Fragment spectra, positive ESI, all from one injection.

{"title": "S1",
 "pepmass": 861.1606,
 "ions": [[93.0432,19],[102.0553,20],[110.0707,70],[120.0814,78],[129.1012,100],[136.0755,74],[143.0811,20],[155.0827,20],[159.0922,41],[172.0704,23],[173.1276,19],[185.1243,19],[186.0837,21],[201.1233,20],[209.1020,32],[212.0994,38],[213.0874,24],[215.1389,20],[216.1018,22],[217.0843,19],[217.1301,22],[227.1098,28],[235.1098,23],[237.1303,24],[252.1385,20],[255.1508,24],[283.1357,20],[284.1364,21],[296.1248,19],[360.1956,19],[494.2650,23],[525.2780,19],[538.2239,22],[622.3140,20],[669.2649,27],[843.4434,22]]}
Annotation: Low-mass fragments fit 172.0704 C6H10N3O3+, 102.0553 C4H8NO2+. No formula scored well. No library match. Retention time: 373 s.

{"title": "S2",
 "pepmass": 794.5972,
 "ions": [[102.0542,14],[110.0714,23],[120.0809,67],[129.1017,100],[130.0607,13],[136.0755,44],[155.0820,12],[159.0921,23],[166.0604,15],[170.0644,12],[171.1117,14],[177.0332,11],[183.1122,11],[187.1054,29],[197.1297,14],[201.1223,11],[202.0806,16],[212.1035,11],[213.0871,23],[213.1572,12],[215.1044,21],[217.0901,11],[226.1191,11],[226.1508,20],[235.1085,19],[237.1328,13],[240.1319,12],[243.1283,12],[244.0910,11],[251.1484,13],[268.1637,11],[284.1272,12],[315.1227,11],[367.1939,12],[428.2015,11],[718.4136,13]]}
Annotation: Low-mass fragments fit 102.0542 C4H8NO2+. No formula scored well. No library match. Retention time: 379 s.

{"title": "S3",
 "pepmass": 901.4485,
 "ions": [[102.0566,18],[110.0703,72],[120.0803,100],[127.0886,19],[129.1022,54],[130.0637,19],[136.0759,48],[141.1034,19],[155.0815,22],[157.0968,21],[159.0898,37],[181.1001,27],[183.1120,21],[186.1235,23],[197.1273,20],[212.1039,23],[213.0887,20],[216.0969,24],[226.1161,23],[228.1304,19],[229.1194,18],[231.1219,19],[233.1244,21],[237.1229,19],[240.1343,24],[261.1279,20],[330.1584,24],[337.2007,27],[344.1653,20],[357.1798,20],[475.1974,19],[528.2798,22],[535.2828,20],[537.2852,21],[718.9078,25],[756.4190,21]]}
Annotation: Low-mass fragments fit 141.1034 C7H13N2O+. No formula scored well. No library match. Retention time: 366 s.

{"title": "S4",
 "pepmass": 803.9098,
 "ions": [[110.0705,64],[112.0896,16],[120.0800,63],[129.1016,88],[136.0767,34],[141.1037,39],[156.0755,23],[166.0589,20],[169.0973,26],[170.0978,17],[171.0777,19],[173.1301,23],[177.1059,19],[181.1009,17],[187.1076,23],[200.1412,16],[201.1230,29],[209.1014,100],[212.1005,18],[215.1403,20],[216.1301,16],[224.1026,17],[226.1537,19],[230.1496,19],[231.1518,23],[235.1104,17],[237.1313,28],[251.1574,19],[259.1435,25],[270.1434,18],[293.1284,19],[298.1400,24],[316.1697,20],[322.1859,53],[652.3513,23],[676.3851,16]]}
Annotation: Low-mass fragments fit 136.0767 C8H10NO+. Commonly read as 136.0767 (tyrosine immonium), though other structures fit. No formula scored well. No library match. Retention time: 373 s.

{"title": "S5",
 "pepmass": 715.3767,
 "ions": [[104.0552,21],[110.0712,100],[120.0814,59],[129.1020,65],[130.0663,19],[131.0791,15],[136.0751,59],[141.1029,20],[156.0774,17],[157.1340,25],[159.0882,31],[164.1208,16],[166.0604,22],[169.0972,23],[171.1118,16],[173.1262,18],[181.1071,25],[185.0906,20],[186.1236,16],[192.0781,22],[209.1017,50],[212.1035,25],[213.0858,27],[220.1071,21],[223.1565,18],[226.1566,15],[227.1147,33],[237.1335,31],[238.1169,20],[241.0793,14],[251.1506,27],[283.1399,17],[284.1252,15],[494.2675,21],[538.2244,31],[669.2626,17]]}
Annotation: Low-mass fragments fit 141.1029 C7H13N2O+. No formula scored well. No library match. Retention time: 374 s.

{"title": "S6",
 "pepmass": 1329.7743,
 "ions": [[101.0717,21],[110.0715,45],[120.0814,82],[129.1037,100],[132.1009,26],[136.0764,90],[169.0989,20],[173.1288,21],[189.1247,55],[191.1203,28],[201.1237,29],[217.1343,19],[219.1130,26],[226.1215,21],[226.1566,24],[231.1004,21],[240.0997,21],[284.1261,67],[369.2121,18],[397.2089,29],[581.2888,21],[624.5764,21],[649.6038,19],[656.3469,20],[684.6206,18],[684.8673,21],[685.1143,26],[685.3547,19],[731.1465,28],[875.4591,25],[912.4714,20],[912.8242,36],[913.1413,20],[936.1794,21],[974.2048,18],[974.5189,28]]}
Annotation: Low-mass fragments fit 136.0764 C8H10NO+, 101.0717 C4H9N2O+. Commonly read as 136.0764 (tyrosine immonium), though other structures fit. No formula scored well. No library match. Retention time: 389 s.

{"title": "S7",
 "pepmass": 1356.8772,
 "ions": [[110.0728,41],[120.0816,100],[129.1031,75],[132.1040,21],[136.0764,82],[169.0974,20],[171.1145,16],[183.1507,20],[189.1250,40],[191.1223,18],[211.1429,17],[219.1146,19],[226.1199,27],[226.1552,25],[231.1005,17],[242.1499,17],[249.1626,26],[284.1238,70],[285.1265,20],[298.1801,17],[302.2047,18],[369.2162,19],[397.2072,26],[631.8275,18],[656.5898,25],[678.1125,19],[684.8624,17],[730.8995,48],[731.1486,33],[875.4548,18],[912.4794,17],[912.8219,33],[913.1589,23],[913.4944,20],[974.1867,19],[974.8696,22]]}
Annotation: Low-mass fragments fit 136.0764 C8H10NO+. Commonly read as 136.0764 (tyrosine immonium), though other structures fit. No formula scored well. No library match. Retention time: 388 s.

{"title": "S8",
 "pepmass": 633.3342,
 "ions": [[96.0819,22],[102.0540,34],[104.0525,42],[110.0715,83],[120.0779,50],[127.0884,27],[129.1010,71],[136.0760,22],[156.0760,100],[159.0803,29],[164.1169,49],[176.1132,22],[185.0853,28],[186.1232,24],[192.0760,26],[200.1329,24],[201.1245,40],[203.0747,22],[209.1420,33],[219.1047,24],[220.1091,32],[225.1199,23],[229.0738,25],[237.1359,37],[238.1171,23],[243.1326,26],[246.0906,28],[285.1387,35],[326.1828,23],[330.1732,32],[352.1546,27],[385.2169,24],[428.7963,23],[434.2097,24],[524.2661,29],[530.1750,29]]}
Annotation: Low-mass fragments fit 102.0540 C4H8NO2+, 96.0819 C6H10N+. No formula scored well. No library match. Retention time: 379 s.

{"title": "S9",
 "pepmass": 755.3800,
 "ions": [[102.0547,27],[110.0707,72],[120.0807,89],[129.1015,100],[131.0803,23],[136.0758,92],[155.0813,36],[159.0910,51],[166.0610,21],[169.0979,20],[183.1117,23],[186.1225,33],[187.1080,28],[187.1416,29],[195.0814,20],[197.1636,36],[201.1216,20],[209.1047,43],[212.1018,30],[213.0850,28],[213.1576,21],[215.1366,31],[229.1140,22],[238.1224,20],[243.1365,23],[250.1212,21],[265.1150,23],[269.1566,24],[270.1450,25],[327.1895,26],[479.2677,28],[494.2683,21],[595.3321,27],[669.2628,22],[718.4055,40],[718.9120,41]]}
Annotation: Low-mass fragments fit 131.0803 C5H11N2O2+, 102.0547 C4H8NO2+. No formula scored well. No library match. Retention time: 368 s.

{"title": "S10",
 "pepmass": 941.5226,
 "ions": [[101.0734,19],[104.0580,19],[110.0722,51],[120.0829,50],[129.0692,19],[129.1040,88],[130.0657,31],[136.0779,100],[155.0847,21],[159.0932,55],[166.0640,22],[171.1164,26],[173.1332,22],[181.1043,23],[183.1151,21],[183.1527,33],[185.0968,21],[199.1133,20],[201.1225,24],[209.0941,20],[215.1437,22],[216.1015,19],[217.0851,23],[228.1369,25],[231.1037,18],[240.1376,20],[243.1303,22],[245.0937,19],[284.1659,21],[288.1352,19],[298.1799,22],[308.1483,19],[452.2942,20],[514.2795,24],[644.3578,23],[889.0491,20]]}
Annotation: Low-mass fragments fit 173.1332 C13H17+, 130.0657 C9H8N+. Commonly read as 130.0657 (indole methylene), though other structures fit. No formula scored well. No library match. Retention time: 387 s.

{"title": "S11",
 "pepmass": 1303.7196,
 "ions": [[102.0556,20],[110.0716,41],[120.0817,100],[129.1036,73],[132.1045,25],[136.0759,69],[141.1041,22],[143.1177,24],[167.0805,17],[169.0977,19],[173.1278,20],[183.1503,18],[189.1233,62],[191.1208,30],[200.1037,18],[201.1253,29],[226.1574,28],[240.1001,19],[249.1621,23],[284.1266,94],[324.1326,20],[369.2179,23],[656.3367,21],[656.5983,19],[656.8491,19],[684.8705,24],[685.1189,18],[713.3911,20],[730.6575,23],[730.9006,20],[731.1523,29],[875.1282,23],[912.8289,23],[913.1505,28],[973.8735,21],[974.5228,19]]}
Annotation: Low-mass fragments fit 102.0556 C4H8NO2+. No formula scored well. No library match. Retention time: 388 s.

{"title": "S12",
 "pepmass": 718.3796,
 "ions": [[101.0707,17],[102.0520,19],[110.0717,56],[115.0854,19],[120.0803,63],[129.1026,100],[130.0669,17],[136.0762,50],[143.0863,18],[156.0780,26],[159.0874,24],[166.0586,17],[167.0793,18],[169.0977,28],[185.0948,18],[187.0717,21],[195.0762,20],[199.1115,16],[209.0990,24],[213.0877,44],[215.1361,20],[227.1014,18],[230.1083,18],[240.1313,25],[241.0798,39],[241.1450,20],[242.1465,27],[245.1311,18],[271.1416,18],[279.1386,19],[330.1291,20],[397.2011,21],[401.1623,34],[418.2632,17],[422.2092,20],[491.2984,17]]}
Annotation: Low-mass fragments fit 143.0863 C11H11+, 115.0854 C5H11N2O+, 101.0707 C4H9N2O+. No formula scored well. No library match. Retention time: 380 s.

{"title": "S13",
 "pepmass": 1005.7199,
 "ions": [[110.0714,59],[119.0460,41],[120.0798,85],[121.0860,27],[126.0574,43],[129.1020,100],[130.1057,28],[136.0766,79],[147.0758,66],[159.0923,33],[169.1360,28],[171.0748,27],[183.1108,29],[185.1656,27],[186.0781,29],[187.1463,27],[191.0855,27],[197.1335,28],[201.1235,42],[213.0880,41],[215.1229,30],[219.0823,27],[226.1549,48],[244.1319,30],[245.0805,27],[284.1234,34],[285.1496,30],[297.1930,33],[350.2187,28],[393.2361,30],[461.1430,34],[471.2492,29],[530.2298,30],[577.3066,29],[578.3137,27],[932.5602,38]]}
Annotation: Low-mass fragments fit 136.0766 C8H10NO+. Commonly read as 136.0766 (tyrosine immonium), though other structures fit. No formula scored well. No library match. Retention time: 374 s.

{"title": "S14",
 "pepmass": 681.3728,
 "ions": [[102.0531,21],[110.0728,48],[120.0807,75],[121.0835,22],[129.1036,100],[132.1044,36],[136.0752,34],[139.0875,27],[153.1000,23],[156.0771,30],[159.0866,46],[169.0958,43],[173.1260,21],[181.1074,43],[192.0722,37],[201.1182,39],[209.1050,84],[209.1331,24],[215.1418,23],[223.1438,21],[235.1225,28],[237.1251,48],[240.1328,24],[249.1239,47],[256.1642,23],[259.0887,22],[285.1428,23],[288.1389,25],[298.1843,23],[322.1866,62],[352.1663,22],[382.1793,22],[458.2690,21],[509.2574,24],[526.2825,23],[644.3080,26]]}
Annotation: Low-mass fragments fit 139.0875 C7H11N2O+. No formula scored well. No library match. Retention time: 366 s.

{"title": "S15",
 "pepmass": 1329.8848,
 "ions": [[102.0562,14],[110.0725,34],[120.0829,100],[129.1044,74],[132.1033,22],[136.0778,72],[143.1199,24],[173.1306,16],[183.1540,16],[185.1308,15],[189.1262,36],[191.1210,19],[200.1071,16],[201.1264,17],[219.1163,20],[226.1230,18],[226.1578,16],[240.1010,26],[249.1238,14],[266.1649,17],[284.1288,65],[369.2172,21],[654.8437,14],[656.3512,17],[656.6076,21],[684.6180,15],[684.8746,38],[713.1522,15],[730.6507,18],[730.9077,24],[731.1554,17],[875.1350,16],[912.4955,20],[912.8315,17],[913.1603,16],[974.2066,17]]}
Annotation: Low-mass fragments fit 102.0562 C4H8NO2+. No formula scored well. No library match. Retention time: 387 s.

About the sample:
Organism: Homo sapiens
MS platform: maXis
Preparation in this study: 2013 protocol into aqueous and organic fractions; UPLC-QTOF MS on a maXis instrument.
Method: aqueous extract, maXis
Material: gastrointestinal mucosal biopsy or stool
Title: Human dataset
Tags: Human, Gastrointestinal tract
